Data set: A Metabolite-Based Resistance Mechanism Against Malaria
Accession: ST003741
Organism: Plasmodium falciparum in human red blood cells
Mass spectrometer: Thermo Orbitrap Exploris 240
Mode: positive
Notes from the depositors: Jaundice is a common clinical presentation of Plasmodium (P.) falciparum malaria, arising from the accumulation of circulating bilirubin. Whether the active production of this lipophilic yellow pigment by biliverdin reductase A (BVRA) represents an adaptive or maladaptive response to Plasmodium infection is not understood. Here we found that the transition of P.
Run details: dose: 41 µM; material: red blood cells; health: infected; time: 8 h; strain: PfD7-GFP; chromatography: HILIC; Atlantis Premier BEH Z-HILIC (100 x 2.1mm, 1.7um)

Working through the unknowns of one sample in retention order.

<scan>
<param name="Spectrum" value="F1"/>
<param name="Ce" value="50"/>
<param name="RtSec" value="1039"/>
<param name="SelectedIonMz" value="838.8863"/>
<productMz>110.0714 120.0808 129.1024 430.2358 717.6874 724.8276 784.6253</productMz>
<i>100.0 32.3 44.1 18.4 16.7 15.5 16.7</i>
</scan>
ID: By mass alone: 129.1024 C6H13N2O+, 120.0808 C8H10N+, 110.0714 C5H8N3+. Commonly read as 120.0808 (phenylalanine immonium), 110.0714 (histidine immonium), though other structures fit. The spectrum may be mixed.

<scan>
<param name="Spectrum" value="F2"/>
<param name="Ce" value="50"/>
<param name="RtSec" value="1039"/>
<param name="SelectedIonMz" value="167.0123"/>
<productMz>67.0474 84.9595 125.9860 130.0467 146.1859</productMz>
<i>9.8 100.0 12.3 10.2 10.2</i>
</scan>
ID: Likely calcium adduct ion: CaC5H7N2O2+. A better scan would help confirm this.

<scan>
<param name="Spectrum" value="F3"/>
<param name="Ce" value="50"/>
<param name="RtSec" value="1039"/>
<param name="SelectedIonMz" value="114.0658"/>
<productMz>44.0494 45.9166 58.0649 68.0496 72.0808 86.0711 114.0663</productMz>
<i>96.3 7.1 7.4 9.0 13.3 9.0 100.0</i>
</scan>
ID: [M+H]+ of C4H7N3O, probably Creatinine, CN1CC(=O)NC1=N. Likely class: Carboxylic acids and derivatives.
Peaks: 44.0494 = C2H6N+ (C2H2N2O lost); 58.0649 = C3H8N+ (CN2O lost); 86.0711 = C3H8N3+ (CO lost); 114.0663 = C4H8N3O+ (precursor)
Structure candidates for C4H7N3O [M+H]+, most likely first: Creatinine, CN1CC(=O)NC1=N, p=86%; other, p=14%
